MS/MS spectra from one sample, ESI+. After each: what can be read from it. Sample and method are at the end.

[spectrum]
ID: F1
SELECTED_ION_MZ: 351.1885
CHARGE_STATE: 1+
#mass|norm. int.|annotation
102.0915|9|C5H12NO+
116.0709|16|C5H10NO2+
120.0809|24|C8H10N+
123.0807|9|C8H11O+
123.1171|8|C9H15+
129.1025|8|C6H13N2O+
130.0652|8|C9H8N+
151.0844|70|C6H12N2NaO+
158.1177|6|C8H16NO2+ (C8H12NNaO3 lost)
166.0865|7|C9H12NO2+ (C7H16NNaO3 lost)
172.0763|14|C11H10NO+ (C5H18NNaO4 lost)
183.1495|29|C10H19N2O+ (C6H9NaO4 lost)
193.1386|11|
201.0661|18|
202.1080|7|C9H16NO4+ (C7H12NNaO lost)
221.1264|153|C10H18N2NaO2+ (C6H10O3 lost)
222.1306|7|
251.1370|13|C11H20N2NaO3+ (C5H8O2 lost)
266.1141|12|
305.0902|12|
333.0856|16|
333.1239|12|
334.1261|9|
351.1896|1000|C16H28N2NaO5+ precursor
Call: Best ion formula, uncertain: C16H28N2NaO5+. Retention 169 s.

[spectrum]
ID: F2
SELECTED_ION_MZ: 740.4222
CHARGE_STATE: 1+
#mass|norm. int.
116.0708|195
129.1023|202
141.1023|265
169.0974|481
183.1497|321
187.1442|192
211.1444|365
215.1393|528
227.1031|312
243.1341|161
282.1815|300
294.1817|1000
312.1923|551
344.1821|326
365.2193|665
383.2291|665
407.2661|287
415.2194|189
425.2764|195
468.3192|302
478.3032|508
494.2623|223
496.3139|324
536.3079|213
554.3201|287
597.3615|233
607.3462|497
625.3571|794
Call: Small ions: 141.1023 C7H13N2O+, 129.1023 C6H13N2O+, 116.0708 C5H10NO2+. Retention 183 s.

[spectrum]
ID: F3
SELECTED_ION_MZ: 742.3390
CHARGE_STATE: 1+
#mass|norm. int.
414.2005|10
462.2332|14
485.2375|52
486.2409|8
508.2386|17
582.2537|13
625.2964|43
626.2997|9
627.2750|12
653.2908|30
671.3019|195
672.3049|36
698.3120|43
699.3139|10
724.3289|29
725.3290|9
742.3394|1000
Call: Neutral losses: H2O to 724.3289. Ranked ion formulas (unconfirmed): C34H52N3O15+, score 0.35. Retention 168 s.

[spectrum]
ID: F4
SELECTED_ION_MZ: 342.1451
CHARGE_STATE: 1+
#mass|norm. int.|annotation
116.0708|1000|C5H10NO2+
129.1024|43|C6H13N2O+
148.1123|89|C10H14N+ (C8H6N2O4 lost)
157.0764|269|C10H9N2+ (C8H11NO4 lost)
185.0713|91|C11H9N2O+ (C7H11NO3 lost)
227.0819|617|C13H11N2O2+ (C5H9NO2 lost)
228.0855|45|
314.1869|42|
Call: Ion C18H20N3O4+, likely [M+H]+ of C18H19N3O4; structure open. Retention 203 s.

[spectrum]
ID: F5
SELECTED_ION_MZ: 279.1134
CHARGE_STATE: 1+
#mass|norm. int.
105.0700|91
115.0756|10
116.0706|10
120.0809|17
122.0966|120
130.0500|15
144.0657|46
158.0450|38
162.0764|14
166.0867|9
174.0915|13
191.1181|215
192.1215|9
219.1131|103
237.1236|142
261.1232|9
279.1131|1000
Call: Small ions: 144.0657 C6H10NO3+, 130.0500 C5H8NO3+, 122.0966 C8H12N+, 120.0809 C8H10N+, 105.0700 C8H9+. Retention 165 s.

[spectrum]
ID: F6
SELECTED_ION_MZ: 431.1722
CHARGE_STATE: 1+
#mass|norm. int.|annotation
109.0398|46|C5H5N2O+
157.0763|132|C10H9N2+
159.0919|386|C10H11N2+
185.0712|162|C11H9N2O+
187.0868|646|C11H11N2O+
188.0901|46|
201.1024|1000|C12H13N2O+
202.1059|79|
227.0818|149|C13H11N2O2+
Call: Best ion formula, uncertain: C24H23N4O4+. Retention 173 s.

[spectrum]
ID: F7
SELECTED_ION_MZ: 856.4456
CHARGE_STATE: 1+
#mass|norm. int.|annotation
116.0708|46|C5H10NO2+
129.1022|55|C6H13N2O+
155.0817|157|C7H11N2O2+
186.1238|95|C8H16N3O2+
214.1188|53|C9H16N3O3+
230.1138|55|
247.1291|49|
256.1297|47|
284.1246|975|
285.1271|49|
300.1558|68|
365.1832|53|
369.2141|405|
383.1927|69|
397.2091|1000|
398.2127|108|
468.2824|209|
478.2668|82|
480.2099|49|
496.2775|472|
497.2388|49|
497.2810|94|
610.3204|118|
625.3223|51|
643.3312|943|
644.3337|178|
709.3895|57|
839.3573|82|
Call: Ion C37H62N9O14+, likely [M+H]+ of C37H61N9O14; structure open. Likely class: Carboxylic acids and derivatives. Retention 153 s.
Candidates for C37H61N9O14 [M+H]+, with the chance of each: CCC(C)C(NC(=O)C(CCC(=O)O)NC(=O)CNC(=O)C1CCCN1C(=O)C(NC(=O)C(N)CC(N)=O)C(C)C)C(=O)NC(C(=O)NC(CCC(=O)O)C(=O)O)C(C)C (in silico), p=7% | CC(C)CC(NC(=O)C(CCC(=O)O)NC(=O)CNC(=O)C1CCCN1C(=O)C(NC(=O)C(N)CC(N)=O)C(C)C)C(=O)NC(C(=O)NC(CCC(=O)O)C(=O)O)C(C)C (in silico), p=4% | none of these, p=89%

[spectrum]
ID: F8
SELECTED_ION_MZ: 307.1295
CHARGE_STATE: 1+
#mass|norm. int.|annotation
123.0554|75|C6H7N2O+ (C9H12O4 lost)
135.0554|46|C7H7N2O+ (C8H12O4 lost)
151.0504|158|C7H7N2O2+ (C8H12O3 lost)
175.0504|66|C9H7N2O2+ (C6H12O3 lost)
193.0610|97|C9H9N2O3+ (C6H10O2 lost)
213.1025|33|C13H13N2O+ (C2H6O4 lost)
225.1025|87|C14H13N2O+ (CH6O4 lost)
227.0818|37|C13H11N2O2+ (C2H8O3 lost)
229.0975|710|C13H13N2O2+ (C2H6O3 lost)
230.1010|58|
253.0974|78|C15H13N2O2+ (3 H2O lost)
259.1080|103|C14H15N2O3+ (CH4O2 lost)
271.1080|392|C15H15N2O3+ (2 H2O lost)
272.1119|31|
289.1186|267|C15H17N2O4+ (H2O lost)
307.1292|1000|C15H19N2O5+ precursor
Call: Best ion formula, uncertain: C15H19N2O5+. Retention 126 s.

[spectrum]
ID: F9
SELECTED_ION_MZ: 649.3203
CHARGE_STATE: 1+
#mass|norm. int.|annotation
126.0551|212|C6H8NO2+
167.0817|42|C8H11N2O2+
183.1494|1000|C10H19N2O+
184.1529|54|
211.1443|500|C11H19N2O2+
212.1031|45|C9H14N3O3+
240.0982|519|C10H14N3O4+
258.1088|243|C10H16N3O5+
295.1655|69|
297.1925|65|
308.1606|43|C15H22N3O4+
325.1874|76|
327.1667|199|
355.1617|414|
392.2185|294|C20H30N3O5+
405.2137|62|
423.2240|140|
440.2509|66|
Call: Ion C30H45N6O10+, likely [M+H]+ of C30H44N6O10; structure open. Likely class: Polypeptides. Retention 167 s.
Candidates for C30H44N6O10 [M+H]+, with the chance of each: CC(C)CC(NC(=O)C1CCCN1C(=O)C(CCC(N)=O)NC(=O)C(N)CCC(=O)O)C(=O)NC(Cc1ccc(O)cc1)C(=O)O (in silico), p=8% | CCC(C)C(NC(=O)C1CCCN1)C(=O)NC(CCC(N)=O)C(=O)NC(CCC(=O)O)C(=O)NC(Cc1ccc(O)cc1)C(=O)O (in silico), p=5% | none of these, p=87%

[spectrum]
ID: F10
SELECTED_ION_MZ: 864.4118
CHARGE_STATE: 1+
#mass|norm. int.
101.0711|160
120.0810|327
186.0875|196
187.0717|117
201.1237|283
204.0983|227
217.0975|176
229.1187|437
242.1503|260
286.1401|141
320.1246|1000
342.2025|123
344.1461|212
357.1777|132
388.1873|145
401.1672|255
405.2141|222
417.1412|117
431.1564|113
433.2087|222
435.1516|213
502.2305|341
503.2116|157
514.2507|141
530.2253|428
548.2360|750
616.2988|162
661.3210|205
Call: Small ions: 120.0810 C8H10N+, 101.0711 C4H9N2O+. Retention 190 s.

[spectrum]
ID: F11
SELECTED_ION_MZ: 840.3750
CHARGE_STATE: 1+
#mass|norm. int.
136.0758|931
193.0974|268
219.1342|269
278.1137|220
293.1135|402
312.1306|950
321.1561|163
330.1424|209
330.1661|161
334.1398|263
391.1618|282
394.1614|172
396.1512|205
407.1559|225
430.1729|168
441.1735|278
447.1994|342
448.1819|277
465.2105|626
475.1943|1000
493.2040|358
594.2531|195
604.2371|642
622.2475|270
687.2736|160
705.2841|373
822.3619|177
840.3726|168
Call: Neutral losses: H2O to 822.3619. Small ions: 136.0758 C8H10NO+. Retention 123 s.

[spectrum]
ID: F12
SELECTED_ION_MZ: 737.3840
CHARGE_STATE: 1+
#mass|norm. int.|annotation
126.0551|116|C6H8NO2+
183.1494|863|C10H19N2O+
184.1528|46|
211.1443|311|C11H19N2O2+
212.1031|43|C9H14N3O3+
240.0981|374|
253.1186|161|
258.1088|236|
297.1925|133|
325.1875|104|
327.1667|274|
337.1511|57|
355.1617|1000|
356.1650|103|
374.2079|148|
405.2139|53|
422.2402|80|
423.2238|222|
440.2509|579|
441.2547|84|
451.2186|97|
463.2556|243|
464.2590|42|
468.2460|432|
469.2512|58|
Call: Best ion formula, uncertain: C33H53N8O11+. This ion alone may not settle the call. Retention 168 s.

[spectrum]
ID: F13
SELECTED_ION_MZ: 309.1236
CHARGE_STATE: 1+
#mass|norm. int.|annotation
107.0492|35|C7H7O+
123.0807|18|C8H11O+ (C10H6N2O2 lost)
132.0445|19|C8H6NO+ (C10H11NO2 lost)
162.0552|20|C9H8NO2+ (C9H9NO lost)
175.0869|280|C10H11N2O+ (C8H6O2 lost)
187.0869|46|C11H11N2O+ (C7H6O2 lost)
213.0659|19|C12H9N2O2+ (C6H8O lost)
222.0920|63|C15H12NO+ (C3H5NO2 lost)
238.0867|84|C15H12NO2+ (C3H5NO lost)
252.1024|125|C16H14NO2+ (C2H3NO lost)
263.0820|187|C16H11N2O2+ (C2H6O lost)
264.1022|273|C17H14NO2+ (CH3NO lost)
265.1059|30|
274.0867|84|C18H12NO2+ (H2O + NH3 lost)
280.0973|25|C17H14NO3+ (CH3N lost)
280.1164|26|
281.1291|126|C17H17N2O2+ (CO lost)
291.1132|437|C18H15N2O2+ (H2O lost)
292.0971|18|C18H14NO3+ (NH3 lost)
292.1165|45|
309.1237|1000|C18H17N2O3+ precursor
Call: Tentatively Amfonelic acid, CCn1cc(C(=O)O)c(=O)c2ccc(Cc3ccccc3)nc21 (C18H16N2O3, [M+H]+). Retention 193 s.
Candidates for C18H16N2O3 [M+H]+, with the chance of each: Amfonelic acid, CCn1cc(C(=O)O)c(=O)c2ccc(Cc3ccccc3)nc21, p=57% | none of these, p=43%

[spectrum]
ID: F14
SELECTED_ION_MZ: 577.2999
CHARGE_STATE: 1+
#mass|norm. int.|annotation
110.0715|68|C5H8N3+
129.1025|97|C6H13N2O+
136.0759|214|C8H10NO+
183.1495|196|C10H19N2O+
184.1085|103|C8H14N3O2+
195.0768|116|C9H11N2O3+
211.1444|150|C11H19N2O2+
212.1033|365|C9H14N3O3+
244.0932|48|C9H14N3O5+
249.1600|181|C14H21N2O2+
253.1190|170|
266.1504|252|C13H20N3O3+
277.1546|82|C15H21N2O3+
280.1653|56|C14H22N3O3+
291.1342|54|
307.1769|291|C15H23N4O3+
308.1610|903|C15H22N3O4+
309.1640|71|
325.1876|1000|C15H25N4O4+
326.1904|78|
374.2079|51|C20H28N3O4+
384.1917|87|C21H26N3O4+ (C6H15N3O4 lost)
413.1982|46|
437.2094|86|C25H29N2O5+ (C2H12N4O3 lost)
463.2563|50|C23H35N4O6+ (C4H6N2O2 lost)
471.2240|51|C24H31N4O6+ (C3H10N2O2 lost)
488.2507|53|C24H34N5O6+ (C3H7NO2 lost)
559.7763|44|
Call: Best ion formula, uncertain: C27H41N6O8+. A better scan would help confirm this. Retention 130 s.

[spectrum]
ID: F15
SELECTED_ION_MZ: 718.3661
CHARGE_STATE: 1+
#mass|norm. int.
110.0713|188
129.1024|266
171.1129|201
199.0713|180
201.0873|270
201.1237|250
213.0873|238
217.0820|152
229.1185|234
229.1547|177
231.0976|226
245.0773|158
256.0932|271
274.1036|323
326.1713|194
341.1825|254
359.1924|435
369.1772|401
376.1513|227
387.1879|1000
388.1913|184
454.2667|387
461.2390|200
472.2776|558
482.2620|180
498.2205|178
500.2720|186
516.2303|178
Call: Small ions: 129.1024 C6H13N2O+. Retention 141 s.

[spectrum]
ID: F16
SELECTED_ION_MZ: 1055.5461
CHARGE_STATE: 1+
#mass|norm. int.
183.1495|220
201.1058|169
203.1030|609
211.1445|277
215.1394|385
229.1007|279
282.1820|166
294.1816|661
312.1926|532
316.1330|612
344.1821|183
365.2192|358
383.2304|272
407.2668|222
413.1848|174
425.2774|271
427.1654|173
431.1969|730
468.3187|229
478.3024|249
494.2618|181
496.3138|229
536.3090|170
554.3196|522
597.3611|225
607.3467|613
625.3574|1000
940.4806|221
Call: Not annotated. Retention 205 s.

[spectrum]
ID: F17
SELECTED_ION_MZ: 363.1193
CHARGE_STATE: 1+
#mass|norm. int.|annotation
120.0809|140|C8H10N+
129.1023|62|C6H13N2O+
130.0654|413|C9H8N+
158.0604|233|C10H8NO+
160.0760|75|C10H10NO+
166.0864|73|C9H12NO2+ (C8H7NO5 lost)
175.0869|325|C10H11N2O+ (C7H8O6 lost)
215.0817|89|C12H11N2O2+ (C5H8O5 lost)
221.0925|380|C11H13N2O3+ (C6H6O4 lost)
225.1023|92|C14H13N2O+ (C3H6O6 lost)
237.1026|240|C15H13N2O+ (C2H6O6 lost)
245.0925|73|C13H13N2O3+ (C4H6O4 lost)
249.0850|105|
251.0819|166|C15H11N2O2+ (C2H8O5 lost)
255.1130|86|C15H15N2O2+ (C2H4O5 lost)
265.0977|144|C16H13N2O2+ (CH6O5 lost)
269.0925|80|C15H13N2O3+ (C2H6O4 lost)
271.1084|122|C15H15N2O3+ (C2H4O4 lost)
281.0930|65|C16H13N2O3+ (CH6O4 lost)
283.1082|107|C16H15N2O3+ (CH4O4 lost)
299.1033|165|C16H15N2O4+ (CH2O2 + H2O lost)
317.1137|1000|C16H17N2O5+ (CH2O2 lost)
318.1168|75|
321.1427|239|
322.1454|101|
335.1240|105|C16H19N2O6+ (CO lost)
345.1085|153|C17H17N2O6+ (H2O lost)
363.1194|179|C17H19N2O7+ precursor
Call: Ion C17H19N2O7+, likely [M+H]+ of C17H18N2O7; structure open. Retention 137 s.

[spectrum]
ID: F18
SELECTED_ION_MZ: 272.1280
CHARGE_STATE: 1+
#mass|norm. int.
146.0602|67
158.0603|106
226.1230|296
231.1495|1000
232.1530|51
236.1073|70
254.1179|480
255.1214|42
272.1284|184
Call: The ion is C16H18NO3+. Retention 209 s.

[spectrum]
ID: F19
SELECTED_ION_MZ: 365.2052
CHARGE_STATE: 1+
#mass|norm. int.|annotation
102.0553|9|C4H8NO2+
120.0809|6|C8H10N+
146.0602|7|C9H8NO+
151.0844|78|C6H12N2NaO+
158.1178|37|C8H16NO2+
162.0552|39|C9H8NO2+
204.1234|29|C9H18NO4+ (C8H12NNaO lost)
221.1264|149|C10H18N2NaO2+ (C7H12O3 lost)
253.1305|11|
265.0975|9|
347.0611|8|
348.1201|12|
365.2054|1000|C17H30N2NaO5+ precursor
Call: Tentatively CC(C)C=CC(O)C(O)C(O)C(C)C(=O)NC1CCCCNC1=O or a related isomer (C17H30N2O5, [M+Na]+). Likely class: Carboxylic acids and derivatives. This ion alone may not settle the call. Retention 192 s.

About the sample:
Organism: Streptomyces sp.
Instrument: Q Exactive
Time: 14 days
Medium: ISP-2 agar
Material: culture extract
Extract: methanol
Method: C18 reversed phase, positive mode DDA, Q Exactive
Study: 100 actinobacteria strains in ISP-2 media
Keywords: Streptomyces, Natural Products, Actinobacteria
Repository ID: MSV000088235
